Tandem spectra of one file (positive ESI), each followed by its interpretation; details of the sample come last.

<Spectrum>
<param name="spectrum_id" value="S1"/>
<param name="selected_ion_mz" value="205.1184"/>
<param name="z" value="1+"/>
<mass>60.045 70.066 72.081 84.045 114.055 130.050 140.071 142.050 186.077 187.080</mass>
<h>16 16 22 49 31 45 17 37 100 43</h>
<ion>"C2H6NO+" "C4H8N+" "C4H10N+" "C4H6NO+" "C5H8NO2+ (C3H9NO2 lost)" "C5H8NO3+ (C3H9NO lost)" "C7H10NO2+ (CH7NO2 lost)" "C6H8NO3+ (C2H9NO lost)" "" ""</ion>
</Spectrum>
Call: Best ion formula, uncertain: C8H17N2O4+. Class: Carboxylic acids and derivatives. It comes off at 0.3 min.

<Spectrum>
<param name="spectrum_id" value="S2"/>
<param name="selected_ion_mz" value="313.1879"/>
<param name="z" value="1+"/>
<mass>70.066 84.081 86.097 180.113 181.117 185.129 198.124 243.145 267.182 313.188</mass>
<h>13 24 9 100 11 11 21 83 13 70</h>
<ion>"C4H8N+" "C5H10N+" "C5H12N+" "C9H14N3O+" "" "C9H17N2O2+" "C9H16N3O2+" "C10H19N4O3+ (C4H6O lost)" "C13H23N4O2+ (CH2O2 lost)" "precursor"</ion>
</Spectrum>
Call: Likely formula C14H24N4O4 ([M+H]+, ion C14H25N4O4+). Class: Carboxylic acids and derivatives. It comes off at 0.6 min.

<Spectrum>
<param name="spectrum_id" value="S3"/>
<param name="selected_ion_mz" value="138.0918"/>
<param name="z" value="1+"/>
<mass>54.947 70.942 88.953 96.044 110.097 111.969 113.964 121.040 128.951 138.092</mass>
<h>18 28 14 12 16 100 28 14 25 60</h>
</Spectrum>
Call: Best ion formula, uncertain: C8H12NO+. This spectrum alone may not be enough to confirm it. It comes off at 0.7 min.

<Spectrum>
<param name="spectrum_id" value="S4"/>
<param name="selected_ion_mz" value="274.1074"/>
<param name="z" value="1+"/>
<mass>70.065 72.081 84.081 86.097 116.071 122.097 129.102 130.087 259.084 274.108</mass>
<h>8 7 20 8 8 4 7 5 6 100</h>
<ion>"C4H8N+" "C4H10N+" "C5H10N+" "" "C5H10NO2+" "C8H12N+" "" "" "C14H13NO4+•" "precursor"</ion>
</Spectrum>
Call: Best ion formula, uncertain: C15H16NO4+. It comes off at 0.8 min.

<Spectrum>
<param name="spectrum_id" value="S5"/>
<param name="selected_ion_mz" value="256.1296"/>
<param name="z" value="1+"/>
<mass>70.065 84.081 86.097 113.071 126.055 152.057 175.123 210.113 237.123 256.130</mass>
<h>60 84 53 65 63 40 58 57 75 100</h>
<ion>"C4H8N+" "C5H10N+" "C5H12N+" "C5H9N2O+" "C6H8NO2+" "" "" "" "" "precursor"</ion>
</Spectrum>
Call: Likely formula C11H17N3O4 ([M+H]+, ion C11H18N3O4+). It comes off at 0.9 min.

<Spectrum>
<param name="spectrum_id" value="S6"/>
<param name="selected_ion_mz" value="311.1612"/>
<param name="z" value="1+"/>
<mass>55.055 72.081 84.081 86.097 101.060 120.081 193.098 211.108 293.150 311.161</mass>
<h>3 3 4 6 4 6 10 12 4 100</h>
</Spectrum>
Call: Ranked ion formulas (unconfirmed): C15H23N2O5+ 0.85. The first would be C15H22N2O5 as [M+H]+. Under C15H23N2O5+: main product ions: 293.150 C15H21N2O4+, 211.108 C10H15N2O3+, 193.098 C10H13N2O2+, 120.081 C8H10N+, 101.060 C5H9O2+, 86.097 C5H12N+, 84.081 C5H10N+, 72.081 C4H10N+, 55.055 C4H7+. It comes off at 2.3 min.

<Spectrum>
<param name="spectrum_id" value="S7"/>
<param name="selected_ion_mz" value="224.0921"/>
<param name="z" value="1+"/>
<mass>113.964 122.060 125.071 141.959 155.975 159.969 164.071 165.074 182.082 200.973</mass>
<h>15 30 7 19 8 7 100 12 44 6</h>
<ion>"" "C7H8NO+" "" "" "" "" "C9H10NO2+ (C2H4O2 lost)" "" "C9H12NO3+ (C2H2O lost)" ""</ion>
</Spectrum>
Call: Best ion formula, uncertain: C11H14NO4+. May be an in-source fragment. It comes off at 2.4 min.

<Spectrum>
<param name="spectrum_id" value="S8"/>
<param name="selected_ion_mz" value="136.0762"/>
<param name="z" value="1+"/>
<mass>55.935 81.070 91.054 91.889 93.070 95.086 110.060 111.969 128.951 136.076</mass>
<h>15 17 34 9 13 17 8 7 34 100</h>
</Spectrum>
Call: Ion formula C8H10NO+; adduct and structure open. It comes off at 2.7 min.

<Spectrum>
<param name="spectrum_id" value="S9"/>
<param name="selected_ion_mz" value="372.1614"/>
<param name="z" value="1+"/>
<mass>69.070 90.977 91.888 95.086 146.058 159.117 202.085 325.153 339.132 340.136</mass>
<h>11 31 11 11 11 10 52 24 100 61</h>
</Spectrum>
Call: Losses from the precursor: CH4O to 340.136. Low-mass fragments fit 159.117 C12H15+, 95.086 C7H11+, 69.070 C5H9+. It comes off at 3.7 min.

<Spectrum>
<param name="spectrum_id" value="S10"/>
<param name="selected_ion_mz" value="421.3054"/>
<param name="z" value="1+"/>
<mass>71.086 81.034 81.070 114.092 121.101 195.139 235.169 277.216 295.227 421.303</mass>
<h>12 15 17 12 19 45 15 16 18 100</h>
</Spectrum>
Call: Low-mass fragments fit 121.101 C9H13+, 114.092 C6H12NO+, 81.070 C6H9+, 81.034 C5H5O+, 71.086 C5H11+. Ranked ion formulas (unconfirmed): C24H41N2O4+ 0.31. It comes off at 4.0 min.

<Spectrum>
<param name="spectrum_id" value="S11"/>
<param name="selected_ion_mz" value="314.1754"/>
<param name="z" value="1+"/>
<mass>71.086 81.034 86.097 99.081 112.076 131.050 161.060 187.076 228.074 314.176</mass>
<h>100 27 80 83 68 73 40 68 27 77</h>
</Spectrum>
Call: Ranked ion formulas (unconfirmed): C19H24NO3+ 0.83. Under C19H24NO3+: fragments: 187.076 C12H11O2+, 161.060 C10H9O2+, 131.050 C9H7O+, 112.076 C6H10NO+, 99.081 C6H11O+, 86.097 C5H12N+, 81.034 C5H5O+, 71.086 C5H11+. It comes off at 5.0 min.

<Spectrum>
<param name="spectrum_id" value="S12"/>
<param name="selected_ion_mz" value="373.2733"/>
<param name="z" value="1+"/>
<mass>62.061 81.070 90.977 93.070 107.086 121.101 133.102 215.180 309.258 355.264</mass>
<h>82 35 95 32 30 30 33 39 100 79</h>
<ion>"" "C6H9+" "" "C7H9+" "C8H11+" "C9H13+" "C10H13+" "C16H23+" "C23H33+ (CH2O2 + H2O lost)" "C24H35O2+ (H2O lost)"</ion>
</Spectrum>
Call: Best ion formula, uncertain: C24H37O3+. Class: Steroids and steroid derivatives. It comes off at 6.0 min.
Structure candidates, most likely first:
12-Ketolithocholic acid, CC(CCC(=O)O)C1CCC2C3CCC4CC(O)CCC4(C)C3CC(=O)C12C as [M+H-H2O]+ 6%
CC(CCC(=O)O)C1CCC2C3CCC4CC=CCC4(C)C3CC(=O)C12C as [M+H]+ (in silico) 5%
other 89%

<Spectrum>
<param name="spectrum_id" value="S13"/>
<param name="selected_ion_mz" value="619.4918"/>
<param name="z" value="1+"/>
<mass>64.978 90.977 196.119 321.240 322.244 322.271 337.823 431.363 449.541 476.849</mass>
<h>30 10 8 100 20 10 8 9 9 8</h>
<ion>"" "" "" "C18H34NaO3+" "" "" "" "" "" ""</ion>
</Spectrum>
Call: Likely formula C18H34O3 ([2M+Na]+, ion C36H68NaO6+). Class: Fatty Acyls. Another ion of the same compound would help confirm this. It comes off at 6.1 min.

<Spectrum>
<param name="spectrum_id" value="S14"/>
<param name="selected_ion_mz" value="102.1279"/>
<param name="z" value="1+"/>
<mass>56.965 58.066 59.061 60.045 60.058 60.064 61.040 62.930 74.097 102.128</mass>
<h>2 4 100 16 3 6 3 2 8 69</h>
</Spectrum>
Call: Ion formula C6H16N+; adduct and structure open. Some main peaks are unassigned, so the spectrum may be mixed. It comes off at 6.6 min.

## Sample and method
Source: Homo sapiens
Instrument: Q Exactive
Run details: extract: methanol-water (1:1); treatment: omnivore diet; method: Q Exactive, C18 reverse phase, positive mode; material form: aqueous; material: feces
Dataset: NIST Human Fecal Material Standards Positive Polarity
